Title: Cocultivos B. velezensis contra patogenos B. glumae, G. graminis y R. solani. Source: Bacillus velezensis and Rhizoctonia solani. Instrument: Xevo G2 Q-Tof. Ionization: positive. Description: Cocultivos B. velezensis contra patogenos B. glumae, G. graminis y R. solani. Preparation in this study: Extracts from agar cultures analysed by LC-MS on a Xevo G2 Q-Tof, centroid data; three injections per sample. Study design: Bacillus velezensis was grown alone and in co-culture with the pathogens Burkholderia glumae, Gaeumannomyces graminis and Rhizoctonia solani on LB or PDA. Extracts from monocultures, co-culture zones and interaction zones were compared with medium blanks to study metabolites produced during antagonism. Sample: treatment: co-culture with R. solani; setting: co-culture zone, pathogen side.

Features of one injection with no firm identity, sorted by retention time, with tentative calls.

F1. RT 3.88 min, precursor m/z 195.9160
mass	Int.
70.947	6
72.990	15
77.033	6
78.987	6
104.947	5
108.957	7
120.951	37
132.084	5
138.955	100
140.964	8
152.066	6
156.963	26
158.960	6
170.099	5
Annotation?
Likely inorganic or metal-containing ion. Confidence 0.65.

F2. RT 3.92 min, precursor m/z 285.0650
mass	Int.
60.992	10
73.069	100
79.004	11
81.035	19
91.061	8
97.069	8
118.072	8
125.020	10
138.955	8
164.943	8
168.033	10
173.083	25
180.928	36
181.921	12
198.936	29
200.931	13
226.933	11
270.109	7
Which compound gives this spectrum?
By mass alone: 173.083 C9H9N4+. No confident formula. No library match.

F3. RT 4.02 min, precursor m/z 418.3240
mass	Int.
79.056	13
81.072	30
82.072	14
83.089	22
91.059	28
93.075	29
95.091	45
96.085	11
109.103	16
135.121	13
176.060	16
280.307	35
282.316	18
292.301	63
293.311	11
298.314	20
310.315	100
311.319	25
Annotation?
No confident formula. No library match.

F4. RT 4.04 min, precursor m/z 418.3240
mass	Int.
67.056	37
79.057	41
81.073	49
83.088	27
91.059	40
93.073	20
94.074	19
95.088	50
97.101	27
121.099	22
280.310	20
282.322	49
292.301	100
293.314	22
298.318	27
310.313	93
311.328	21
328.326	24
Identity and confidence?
By mass alone: 97.101 C7H13+. No confident formula. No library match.

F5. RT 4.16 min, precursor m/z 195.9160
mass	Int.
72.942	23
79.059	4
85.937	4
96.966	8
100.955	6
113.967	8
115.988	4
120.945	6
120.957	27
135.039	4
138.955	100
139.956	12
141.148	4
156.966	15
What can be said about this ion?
Likely inorganic or metal-containing ion. Confidence 0.80.

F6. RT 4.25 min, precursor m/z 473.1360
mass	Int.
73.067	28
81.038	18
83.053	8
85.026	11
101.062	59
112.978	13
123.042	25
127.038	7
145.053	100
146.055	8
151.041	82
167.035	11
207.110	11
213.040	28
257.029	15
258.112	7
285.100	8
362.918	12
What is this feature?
Ion formula probably C18H25N4O9S+. This spectrum alone may not be enough to confirm it. Confidence 0.65.
Ranked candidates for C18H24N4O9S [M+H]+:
0.10 COc1cc(NS(=O)(=O)c2ccc(NC3OC(CO)C(O)C(O)C3O)cc2)nc(OC)n1 (in silico)
0.90 not listed

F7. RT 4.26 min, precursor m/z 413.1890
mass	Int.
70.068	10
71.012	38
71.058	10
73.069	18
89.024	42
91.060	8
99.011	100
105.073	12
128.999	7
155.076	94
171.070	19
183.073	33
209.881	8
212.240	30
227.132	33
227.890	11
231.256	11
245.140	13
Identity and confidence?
By mass alone: 89.024 C3H5O3+. No confident formula. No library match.

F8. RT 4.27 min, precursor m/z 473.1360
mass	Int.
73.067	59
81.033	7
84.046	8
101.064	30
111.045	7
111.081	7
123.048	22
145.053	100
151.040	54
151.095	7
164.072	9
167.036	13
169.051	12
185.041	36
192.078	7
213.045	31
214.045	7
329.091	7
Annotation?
By mass alone: 111.081 C7H11O+, 111.045 C6H7O2+, 84.046 C4H6NO+. No confident formula. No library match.

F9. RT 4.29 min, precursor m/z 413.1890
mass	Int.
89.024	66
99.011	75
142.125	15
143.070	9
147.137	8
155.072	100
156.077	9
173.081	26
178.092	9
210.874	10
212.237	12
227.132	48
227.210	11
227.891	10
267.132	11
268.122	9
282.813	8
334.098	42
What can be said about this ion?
By mass alone: 89.024 C3H5O3+. No confident formula. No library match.

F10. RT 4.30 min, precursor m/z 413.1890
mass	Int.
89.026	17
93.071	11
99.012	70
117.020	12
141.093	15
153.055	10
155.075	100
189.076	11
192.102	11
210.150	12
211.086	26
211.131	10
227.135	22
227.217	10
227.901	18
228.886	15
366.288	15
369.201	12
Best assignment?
By mass alone: 93.071 C7H9+. No confident formula. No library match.

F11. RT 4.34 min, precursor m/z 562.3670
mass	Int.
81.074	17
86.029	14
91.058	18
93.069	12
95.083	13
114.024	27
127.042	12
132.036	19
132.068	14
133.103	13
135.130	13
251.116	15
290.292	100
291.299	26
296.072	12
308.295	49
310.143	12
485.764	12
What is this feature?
No confident formula. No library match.

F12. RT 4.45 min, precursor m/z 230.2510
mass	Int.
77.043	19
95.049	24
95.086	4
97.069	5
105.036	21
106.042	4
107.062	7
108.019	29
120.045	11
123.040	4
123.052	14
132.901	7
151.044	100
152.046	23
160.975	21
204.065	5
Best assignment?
No confident formula. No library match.

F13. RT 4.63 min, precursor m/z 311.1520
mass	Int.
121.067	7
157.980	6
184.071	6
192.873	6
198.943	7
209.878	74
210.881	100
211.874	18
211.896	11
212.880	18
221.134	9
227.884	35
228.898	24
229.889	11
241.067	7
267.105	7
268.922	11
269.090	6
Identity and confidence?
No confident formula. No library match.

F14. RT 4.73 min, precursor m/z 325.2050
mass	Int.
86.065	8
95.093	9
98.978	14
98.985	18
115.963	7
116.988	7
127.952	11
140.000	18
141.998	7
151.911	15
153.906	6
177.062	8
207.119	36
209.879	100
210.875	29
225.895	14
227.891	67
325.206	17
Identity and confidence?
No confident formula. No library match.

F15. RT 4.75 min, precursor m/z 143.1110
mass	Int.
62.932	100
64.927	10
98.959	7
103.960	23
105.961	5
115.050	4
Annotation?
Likely inorganic or metal-containing ion. Confidence 0.80.

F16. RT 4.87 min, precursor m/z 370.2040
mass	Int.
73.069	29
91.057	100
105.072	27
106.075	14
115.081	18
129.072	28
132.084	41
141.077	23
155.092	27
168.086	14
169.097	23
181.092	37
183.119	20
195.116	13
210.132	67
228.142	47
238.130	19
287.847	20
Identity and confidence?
Ion formula probably C22H28NO4+. Some main peaks are unassigned, so the spectrum may be mixed.

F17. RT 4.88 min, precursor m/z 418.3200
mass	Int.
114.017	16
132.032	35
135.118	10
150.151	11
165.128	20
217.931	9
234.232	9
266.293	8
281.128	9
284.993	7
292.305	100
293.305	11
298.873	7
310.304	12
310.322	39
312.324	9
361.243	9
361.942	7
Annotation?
By mass alone: 135.118 C10H15+. No confident formula. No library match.

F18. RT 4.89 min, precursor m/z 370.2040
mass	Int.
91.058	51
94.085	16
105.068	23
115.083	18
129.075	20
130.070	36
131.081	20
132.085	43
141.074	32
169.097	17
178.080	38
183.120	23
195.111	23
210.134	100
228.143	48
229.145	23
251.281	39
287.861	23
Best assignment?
Ion formula probably C22H28NO4+. Some main peaks are unassigned, so the spectrum may be mixed.

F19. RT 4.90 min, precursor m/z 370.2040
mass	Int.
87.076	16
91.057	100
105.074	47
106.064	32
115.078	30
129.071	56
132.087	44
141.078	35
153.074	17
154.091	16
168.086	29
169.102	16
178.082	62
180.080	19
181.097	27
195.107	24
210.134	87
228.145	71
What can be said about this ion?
Main product ions: 169.102 C13H13+, 129.071 C10H9+. Ion formula probably C22H28NO4+. Some main peaks are unassigned, so the spectrum may be mixed.

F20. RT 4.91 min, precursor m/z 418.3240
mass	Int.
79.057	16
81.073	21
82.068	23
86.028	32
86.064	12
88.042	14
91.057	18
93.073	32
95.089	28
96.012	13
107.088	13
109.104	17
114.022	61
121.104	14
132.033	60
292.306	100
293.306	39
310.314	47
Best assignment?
No confident formula. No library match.

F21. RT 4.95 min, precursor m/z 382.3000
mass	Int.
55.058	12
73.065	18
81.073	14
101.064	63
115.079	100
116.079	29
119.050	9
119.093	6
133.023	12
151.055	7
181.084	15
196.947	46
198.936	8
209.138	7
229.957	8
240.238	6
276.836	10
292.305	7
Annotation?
By mass alone: 73.065 C4H9O+. No confident formula. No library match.

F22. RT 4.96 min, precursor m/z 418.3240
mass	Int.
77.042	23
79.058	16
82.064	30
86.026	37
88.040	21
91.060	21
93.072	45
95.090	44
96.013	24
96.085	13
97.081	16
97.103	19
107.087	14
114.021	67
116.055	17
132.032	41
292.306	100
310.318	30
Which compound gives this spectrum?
By mass alone: 107.087 C8H11+, 88.040 C3H6NO2+. No confident formula. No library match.

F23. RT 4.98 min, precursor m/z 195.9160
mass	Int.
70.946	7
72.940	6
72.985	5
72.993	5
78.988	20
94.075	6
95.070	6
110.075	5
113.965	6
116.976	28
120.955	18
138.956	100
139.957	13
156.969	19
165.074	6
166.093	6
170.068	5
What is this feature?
Likely inorganic or metal-containing ion. Confidence 0.65.

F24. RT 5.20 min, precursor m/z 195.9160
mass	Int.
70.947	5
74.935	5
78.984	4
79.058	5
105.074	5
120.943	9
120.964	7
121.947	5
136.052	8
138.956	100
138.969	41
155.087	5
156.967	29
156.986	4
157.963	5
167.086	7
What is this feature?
Likely inorganic or metal-containing ion. Confidence 0.65.

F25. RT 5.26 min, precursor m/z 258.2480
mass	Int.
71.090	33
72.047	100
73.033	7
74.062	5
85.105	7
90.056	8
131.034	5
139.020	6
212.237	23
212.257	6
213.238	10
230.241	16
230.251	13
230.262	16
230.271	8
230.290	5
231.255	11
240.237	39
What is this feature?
Mass differences fit H2O to 240.237. No confident formula. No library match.
